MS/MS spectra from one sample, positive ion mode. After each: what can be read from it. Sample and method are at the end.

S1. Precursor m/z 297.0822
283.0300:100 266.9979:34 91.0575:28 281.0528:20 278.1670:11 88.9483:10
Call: Probably not a sample metabolite as such: iron adduct ion, FeC10H25O4S+. Retention 6.0 min.

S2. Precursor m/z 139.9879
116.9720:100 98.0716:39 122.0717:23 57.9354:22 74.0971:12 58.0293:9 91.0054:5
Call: No confident match or formula. Retention 6.0 min.

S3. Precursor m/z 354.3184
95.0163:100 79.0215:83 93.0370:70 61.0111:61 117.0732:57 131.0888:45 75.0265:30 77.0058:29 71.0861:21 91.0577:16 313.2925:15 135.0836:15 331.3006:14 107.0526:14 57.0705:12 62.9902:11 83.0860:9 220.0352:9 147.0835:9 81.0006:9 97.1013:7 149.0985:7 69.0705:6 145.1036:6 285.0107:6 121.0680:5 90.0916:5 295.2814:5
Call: Fragments with one fitting formula: 97.1013 C7H13+, 83.0860 C6H11+. Retention 6.1 min.

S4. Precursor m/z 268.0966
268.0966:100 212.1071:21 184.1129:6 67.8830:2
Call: Ion formula C16H14NO3+; adduct and structure open. Retention 6.1 min.
Structure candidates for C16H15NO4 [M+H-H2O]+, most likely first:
- Coumarin 343, O=C(O)c1cc2cc3c4c(c2oc1=O)CCCN4CCC3 0.30
- something else 0.70
Peaks:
- 184.1129 C13H14N+ loss of C3O3
- 212.1071 C14H14NO+ loss of C2O2
- 268.0966 C16H14NO3+ (precursor)

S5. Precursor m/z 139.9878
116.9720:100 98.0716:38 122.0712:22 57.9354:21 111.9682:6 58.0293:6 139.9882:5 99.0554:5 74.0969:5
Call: Unknown. Retention 6.1 min.

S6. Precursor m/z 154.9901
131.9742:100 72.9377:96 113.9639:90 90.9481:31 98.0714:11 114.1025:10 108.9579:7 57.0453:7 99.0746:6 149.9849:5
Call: Likely inorganic or metal-containing ion. Retention 6.2 min.

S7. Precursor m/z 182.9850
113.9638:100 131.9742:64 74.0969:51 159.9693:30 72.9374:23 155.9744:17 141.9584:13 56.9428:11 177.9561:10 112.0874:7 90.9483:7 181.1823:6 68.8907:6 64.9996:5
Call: Likely inorganic or metal-containing ion. Retention 6.3 min.

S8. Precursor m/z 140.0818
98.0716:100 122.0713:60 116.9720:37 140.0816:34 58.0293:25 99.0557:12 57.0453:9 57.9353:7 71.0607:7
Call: C6H10N3O+; most likely C6H9N3O as [M+H]+. No structure assigned. Retention 6.3 min.
Peaks:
- 57.0453 C2H5N2+ loss of C4H5NO
- 58.0293 C2H4NO+ loss of C4H6N2
- 71.0607 C3H7N2+ loss of C3H3NO
- 98.0716 C4H8N3+ loss of C2H2O
- 99.0557 C4H7N2O+ loss of C2H3N
- 122.0713 C6H8N3+ loss of H2O
- 140.0816 C6H10N3O+ (precursor)

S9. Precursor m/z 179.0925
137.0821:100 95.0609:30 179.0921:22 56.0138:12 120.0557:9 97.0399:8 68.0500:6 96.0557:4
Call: C8H11N4O+; most likely C8H10N4O as [M+H]+. No structure assigned. Retention 6.4 min.
Peaks:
- 56.0138 C2H2NO+ loss of C6H9N3
- 68.0500 C4H6N+ loss of C4H5N3O
- 95.0609 C5H7N2+ loss of C3H4N2O
- 96.0557 C4H6N3+ loss of C4H5NO
- 97.0399 C4H5N2O+ loss of C4H6N2
- 120.0557 C6H6N3+ loss of C2H5NO
- 137.0821 C6H9N4+ loss of C2H2O
- 179.0921 C8H11N4O+ (precursor)

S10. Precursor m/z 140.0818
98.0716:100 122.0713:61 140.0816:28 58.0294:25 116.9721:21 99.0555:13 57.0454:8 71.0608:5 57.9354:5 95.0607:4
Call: C6H10N3O+; most likely C6H9N3O as [M+H]+. No structure assigned. Retention 6.4 min.
Peaks:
- 57.0454 C2H5N2+ loss of C4H5NO
- 58.0294 C2H4NO+ loss of C4H6N2
- 71.0608 C3H7N2+ loss of C3H3NO
- 95.0607 C5H7N2+ loss of CH3NO
- 98.0716 C4H8N3+ loss of C2H2O
- 99.0555 C4H7N2O+ loss of C2H3N
- 122.0713 C6H8N3+ loss of H2O
- 140.0816 C6H10N3O+ (precursor)

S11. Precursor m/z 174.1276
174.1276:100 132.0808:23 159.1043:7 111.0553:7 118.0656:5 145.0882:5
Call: Tentatively 2,2,4-Trimethyl-1,2-dihydroquinoline, CC1=CC(C)(C)Nc2ccccc21 (C12H15N, [M+H]+). Retention 6.5 min.
Structure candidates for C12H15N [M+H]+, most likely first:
- 2,2,4-Trimethyl-1,2-dihydroquinoline, CC1=CC(C)(C)Nc2ccccc21 0.60
- something else 0.40
Peaks:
- 118.0656 C8H8N+ loss of C4H8
- 132.0808 C9H10N+ loss of C3H6
- 145.0882 C10H11N+•
- 159.1043 C11H13N+•
- 174.1276 C12H16N+ (precursor)

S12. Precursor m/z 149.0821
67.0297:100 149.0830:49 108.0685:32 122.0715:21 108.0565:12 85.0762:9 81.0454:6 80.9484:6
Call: C7H9N4+; most likely C7H8N4 as [M+H]+. No structure assigned. Retention 6.6 min.
Structure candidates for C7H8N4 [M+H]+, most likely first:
- (2,6-dimethylpyrimidin-4-yl)cyanamide, Cc1cc(NC#N)nc(C)n1 0.07
- 5,7-dimethyl-[1,2,4]triazolo[1,5-a]pyrimidine, Cc1cc(C)n2ncnc2n1 0.07
- 5,7-dimethyl-[1,2,4]triazolo[4,3-c]pyrimidine, Cc1cc2nncn2c(C)n1 0.05
- 5,7-Dimethyl-[1,2,4]triazolo[4,3-a]pyrimidine, Cc1cc(C)n2cnnc2n1 0.03
- something else 0.78
Peaks:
- 67.0297 C3H3N2+ loss of C4H6N2
- 81.0454 C4H5N2+ loss of C3H4N2
- 108.0565 C5H6N3+ loss of C2H3N
- 108.0685 C6H8N2+•
- 122.0715 C6H8N3+ loss of HCN
- 149.0830 C7H9N4+ (precursor)

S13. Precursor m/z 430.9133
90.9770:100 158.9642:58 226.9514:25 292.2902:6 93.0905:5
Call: Probably not a sample metabolite as such: salt cluster ion, C6H6O12Na7+. Retention 6.7 min.

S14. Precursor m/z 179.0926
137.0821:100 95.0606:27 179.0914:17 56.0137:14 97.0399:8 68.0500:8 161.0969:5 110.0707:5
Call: C8H11N4O+; most likely C8H10N4O as [M+H]+. No structure assigned. Retention 6.7 min.
Peaks:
- 56.0137 C2H2NO+ loss of C6H9N3
- 68.0500 C4H6N+ loss of C4H5N3O
- 95.0606 C5H7N2+ loss of C3H4N2O
- 97.0399 C4H5N2O+ loss of C4H6N2
- 110.0707 C5H8N3+ loss of C3H3NO
- 137.0821 C6H9N4+ loss of C2H2O
- 179.0914 C8H11N4O+ (precursor)

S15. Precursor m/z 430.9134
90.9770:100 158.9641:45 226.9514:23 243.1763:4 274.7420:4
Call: Probably not a sample metabolite as such: salt cluster ion, C6H6O12Na7+. Retention 6.8 min.

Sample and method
MS platform: Q Exactive HF
Run type: pooled QC
Project: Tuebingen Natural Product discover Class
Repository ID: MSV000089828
